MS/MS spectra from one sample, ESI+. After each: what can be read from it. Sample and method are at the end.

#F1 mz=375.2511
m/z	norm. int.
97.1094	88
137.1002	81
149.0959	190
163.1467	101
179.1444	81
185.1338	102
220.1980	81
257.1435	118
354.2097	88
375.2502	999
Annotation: Ion formula probably C23H35O4+. A better scan would help confirm this. It comes off at 10.0 min.

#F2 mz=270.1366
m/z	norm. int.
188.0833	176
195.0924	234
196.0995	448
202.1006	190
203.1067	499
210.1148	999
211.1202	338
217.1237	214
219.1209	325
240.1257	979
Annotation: Losses from the precursor: CH2O to 240.1257, C2H4O2 to 210.1148. Ranked ion formulas (unconfirmed): C13H20NO5+ (74% of fragment height). It comes off at 10.1 min.

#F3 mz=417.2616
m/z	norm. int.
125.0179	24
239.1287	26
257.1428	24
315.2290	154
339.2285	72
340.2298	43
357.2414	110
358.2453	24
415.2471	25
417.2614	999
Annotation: Ion formula probably C23H38NaO5+. It comes off at 9.9 min.
Peak assignments: 339.2285 C21H32NaO2+ (C2H6O3 lost) | 357.2414 C21H34NaO3+ (C2H4O2 lost) | 417.2614 C23H38NaO5+ (precursor)

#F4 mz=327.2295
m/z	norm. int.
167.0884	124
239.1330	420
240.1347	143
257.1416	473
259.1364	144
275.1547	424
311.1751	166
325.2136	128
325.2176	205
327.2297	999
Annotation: Ion formula probably C22H31O2+. A better scan would help confirm this. Much of the strong signal is not assigned to this ion. It comes off at 9.9 min.

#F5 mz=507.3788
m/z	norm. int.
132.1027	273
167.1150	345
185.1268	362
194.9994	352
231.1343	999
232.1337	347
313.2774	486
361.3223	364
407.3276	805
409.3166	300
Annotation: Losses from the precursor: C6H10O4 to 361.3223. It comes off at 9.9 min.

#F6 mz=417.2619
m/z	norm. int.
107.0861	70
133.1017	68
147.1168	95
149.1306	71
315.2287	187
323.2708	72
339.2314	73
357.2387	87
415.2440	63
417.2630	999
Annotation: Ion formula probably C23H38NaO5+. A better scan would help confirm this. It comes off at 9.8 min.
Peak assignments: 107.0861 C8H11+ | 133.1017 C10H13+ | 147.1168 C11H15+ | 315.2287 C19H32NaO2+ (C4H6O3 lost) | 357.2387 C21H34NaO3+ (C2H4O2 lost) | 417.2630 C23H38NaO5+ (precursor)

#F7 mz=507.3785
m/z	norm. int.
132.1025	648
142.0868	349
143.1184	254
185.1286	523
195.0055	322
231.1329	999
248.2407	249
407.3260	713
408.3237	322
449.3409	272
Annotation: Ranked ion formulas (unconfirmed): C29H51N2O5+ (92% of fragment height). It comes off at 10.0 min.

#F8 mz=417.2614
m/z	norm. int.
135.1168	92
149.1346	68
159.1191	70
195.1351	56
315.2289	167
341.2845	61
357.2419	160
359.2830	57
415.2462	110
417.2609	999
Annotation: Ion formula probably C23H38NaO5+. A better scan would help confirm this. It comes off at 9.8 min.
Peak assignments: 135.1168 C10H15+ | 149.1346 C11H17+ | 159.1191 C12H15+ | 195.1351 C10H20NaO2+ | 357.2419 C21H34NaO3+ (C2H4O2 lost) | 417.2609 C23H38NaO5+ (precursor)

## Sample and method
Sample origin: Homo sapiens
MS platform: maXis
Study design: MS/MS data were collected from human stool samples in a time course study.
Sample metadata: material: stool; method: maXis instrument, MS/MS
Dataset: Human Stool Study from Human Stool
Keywords: Human, Time Course, Stool
